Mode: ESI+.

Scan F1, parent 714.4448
364.1511	100	C17H22N3O6+
129.1025	74	C6H13N2O+
351.3013	56	C21H39N2O2+
157.1227	39	C9H17O2+
112.0759	21	C6H10NO+
115.0756	16	C6H11O2+
155.0817	16	C7H11N2O2+
318.1454	15	C16H20N3O4+
346.1404	14	C17H20N3O5+
333.2905	13	C21H37N2O+
223.2062	12	C15H27O+
365.1545	10
714.4462	8	C38H60N5O8+ precursor
352.3045	6
Which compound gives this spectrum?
Tentative composition C38H60N5O8+. (p = 0.51). Elutes at 7.7 min.

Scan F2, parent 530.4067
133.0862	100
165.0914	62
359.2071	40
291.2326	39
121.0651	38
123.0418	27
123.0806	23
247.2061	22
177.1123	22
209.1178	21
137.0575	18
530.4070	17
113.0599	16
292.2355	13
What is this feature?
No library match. No formula scored well. Low-mass fragments fit 133.0862 C6H13O3+, 123.0806 C8H11O+, 121.0651 C8H9O+, 113.0599 C6H9O2+. Commonly read as 133.0862 (polyethylene glycol unit), though other structures fit. Elutes at 7.7 min.

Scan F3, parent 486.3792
315.1810	100	C16H27O6+
133.0861	98
165.0914	76	C10H13O2+
121.0650	55	C8H9O+
209.0789	37
209.1178	35	C12H17O3+
291.2328	30
123.0805	29	C8H11O+
441.3212	22	C25H45O6+ (C2H7N lost)
123.0418	20
297.1314	20
247.2061	19	C17H27O+
113.0598	17	C6H9O2+
177.1122	16
Annotation?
Tentative composition C27H52NO6+. (p = 0.51). Elutes at 7.7 min.

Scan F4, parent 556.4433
133.0862	100	C6H13O3+
177.1124	29	C8H17O4+
371.2285	18	C16H35O9+
123.0417	6
221.1388	6	C10H21O5+
327.2019	5	C14H31O8+
123.0805	5	C8H11O+
Best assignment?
Tentatively Octaethylene glycol monododecyl ether, CCCCCCCCCCCCOCCOCCOCCOCCOCCOCCOCCOCCO or a related isomer (C28H58O9, [M+NH4]+). (p = 0.66). Elutes at 7.8 min.
Chance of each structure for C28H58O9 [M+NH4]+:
Octaethylene glycol monododecyl ether, CCCCCCCCCCCCOCCOCCOCCOCCOCCOCCOCCOCCO 0.66
not listed 0.34

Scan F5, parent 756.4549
129.1024	100	C6H13N2O+
380.1459	99	C17H22N3O7+
377.3170	61	C23H41N2O2+
359.3062	21	C23H39N2O+
155.0818	21	C7H11N2O2+
128.0708	20	C6H10NO2+
364.1508	13	C17H22N3O6+
362.1350	12	C17H20N3O6+
100.0759	11	C5H10NO+
352.1514	10	C16H22N3O6+
756.4555	10	C40H62N5O9+ precursor
145.0974	9	C6H13N2O2+
334.1399	9	C16H20N3O5+
381.1491	9
Annotation?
Ion C40H62N5O9+, likely [M+H]+ of C40H61N5O9; structure open. (p = 0.77). Elutes at 7.8 min.

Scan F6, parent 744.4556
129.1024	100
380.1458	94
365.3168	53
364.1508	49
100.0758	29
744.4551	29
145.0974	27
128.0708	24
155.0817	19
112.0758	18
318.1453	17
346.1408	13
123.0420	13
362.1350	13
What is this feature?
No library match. No formula scored well. Low-mass fragments fit 155.0817 C7H11N2O2+, 145.0974 C6H13N2O2+, 129.1024 C6H13N2O+, 128.0708 C6H10NO2+, 112.0758 C6H10NO+, 100.0758 C5H10NO+. Elutes at 7.9 min.

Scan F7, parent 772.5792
157.1226	100	C9H17O2+
115.0756	47	C6H11O2+
117.0912	14	C6H13O2+
123.0805	11	C8H11O+
123.0417	8
715.4876	7
145.0972	6
129.1025	6
380.1461	6
101.0962	6	C6H13O+
197.0788	6
113.0597	5	C6H9O2+
195.0994	5
209.0790	5
Which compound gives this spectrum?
Tentative composition C39H82NO13+. (p = 0.53). Elutes at 7.9 min.
Chance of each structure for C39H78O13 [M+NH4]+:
C=CCOCC(C)OCC(C)OCC(C)OCC(C)OCC(C)OCC(C)OCC(C)OCC(C)OCC(C)OCC(C)OCC(C)OCC(C)O (in silico) 0.09
C=CCOC(C)COC(C)COC(C)COC(C)COC(C)COC(C)COC(C)COC(C)COC(C)COC(C)COC(C)COC(C)CO (in silico) 0.04
not listed 0.87

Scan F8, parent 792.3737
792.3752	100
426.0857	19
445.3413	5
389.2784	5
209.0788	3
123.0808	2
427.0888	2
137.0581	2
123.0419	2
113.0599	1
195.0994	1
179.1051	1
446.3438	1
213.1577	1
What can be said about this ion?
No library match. No formula scored well. Low-mass fragments fit 123.0808 C8H11O+, 113.0599 C6H9O2+. Elutes at 8.0 min.

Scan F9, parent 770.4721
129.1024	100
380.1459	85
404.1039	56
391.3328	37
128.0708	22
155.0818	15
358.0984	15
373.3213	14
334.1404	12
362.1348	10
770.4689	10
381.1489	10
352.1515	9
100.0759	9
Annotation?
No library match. No formula scored well. Low-mass fragments fit 129.1024 C6H13N2O+, 128.0708 C6H10NO2+, 100.0759 C5H10NO+. Elutes at 8.0 min.

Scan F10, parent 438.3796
133.0861	100
239.1493	98	C10H23O6+
145.0973	46
177.1124	14
100.0758	12
151.0967	9	C6H15O4+
195.1228	8	C8H19O5+
171.0766	7
421.3430	6
240.1527	6
What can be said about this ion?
Ion C23H52NO6+, likely [M+NH4]+ of C23H48O6; structure open. Likely class: Organooxygen compounds. (p = 0.90). Elutes at 8.1 min.
Chance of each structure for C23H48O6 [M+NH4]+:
2-[2-[2-[2-(2-tridecoxyethoxy)ethoxy]ethoxy]ethoxy]ethanol, CCCCCCCCCCCCCOCCOCCOCCOCCOCCO 0.13
CCCCCCCCCCCC(C)OCCOCCOCCOCCOCCO (in silico) 0.12
not listed 0.75

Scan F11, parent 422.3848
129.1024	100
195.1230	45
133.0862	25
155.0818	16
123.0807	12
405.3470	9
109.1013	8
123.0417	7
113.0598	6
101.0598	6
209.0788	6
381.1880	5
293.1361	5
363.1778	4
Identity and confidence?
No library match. No formula scored well. Low-mass fragments fit 155.0818 C7H11N2O2+, 133.0862 C6H13O3+, 129.1024 C6H13N2O+, 123.0807 C8H11O+, 113.0598 C6H9O2+, 109.1013 C8H13+, 101.0598 C5H9O2+. Commonly read as 133.0862 (polyethylene glycol unit), though other structures fit. Elutes at 8.1 min.

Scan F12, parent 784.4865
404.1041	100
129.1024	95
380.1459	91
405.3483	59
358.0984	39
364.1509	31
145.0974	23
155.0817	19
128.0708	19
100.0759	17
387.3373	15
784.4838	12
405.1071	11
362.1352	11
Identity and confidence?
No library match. No formula scored well. Low-mass fragments fit 155.0817 C7H11N2O2+, 145.0974 C6H13N2O2+, 129.1024 C6H13N2O+, 128.0708 C6H10NO2+, 100.0759 C5H10NO+. Elutes at 8.1 min.

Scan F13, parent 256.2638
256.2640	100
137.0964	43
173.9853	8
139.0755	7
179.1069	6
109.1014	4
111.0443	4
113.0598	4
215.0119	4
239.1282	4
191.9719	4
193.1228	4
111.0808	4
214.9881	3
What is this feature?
Tentative composition C16H34NO+. This spectrum alone may not be enough to confirm it. Elutes at 8.1 min.

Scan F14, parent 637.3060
581.2438	100	C29H43O8P2+ (C4H8 lost)
525.1809	64	C25H35O8P2+
582.2471	20
393.0867	11	C15H23O8P2+
526.1842	10
469.1185	10	C21H27O8P2+
337.0240	8	C11H15O8P2+
637.3063	8	C33H51O8P2+ precursor
Which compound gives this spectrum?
Tentative composition C33H51O8P2+. (p = 0.58). Elutes at 8.3 min.
Chance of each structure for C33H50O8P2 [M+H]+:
CC(C)(C)c1ccc(OP2(=O)OCC3(CO2)COP(=O)(Oc2ccc(C(C)(C)C)cc2C(C)(C)C)OC3)c(C(C)(C)C)c1 0.47
not listed 0.53

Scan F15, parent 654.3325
581.2440	100	C29H43O8P2+ (C4H11N lost)
637.3065	35	C33H51O8P2+ (NH3 lost)
525.1810	29	C25H35O8P2+
582.2473	21
638.3099	9
526.1843	4
Best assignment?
Tentative composition C33H54NO8P2+. This spectrum alone may not be enough to confirm it. (p = 0.61). Elutes at 8.3 min.
Chance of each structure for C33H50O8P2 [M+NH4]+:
CC(C)(C)c1ccc(OP2(=O)OCC3(CO2)COP(=O)(Oc2ccc(C(C)(C)C)cc2C(C)(C)C)OC3)c(C(C)(C)C)c1 0.30
not listed 0.70

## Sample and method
Source: Streptomyces sp.
Acquired on: Q Exactive
Extract: methanol
Time: 14 days
Method: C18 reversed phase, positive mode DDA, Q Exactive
Medium: ISP-2 agar
Material: culture extract
Data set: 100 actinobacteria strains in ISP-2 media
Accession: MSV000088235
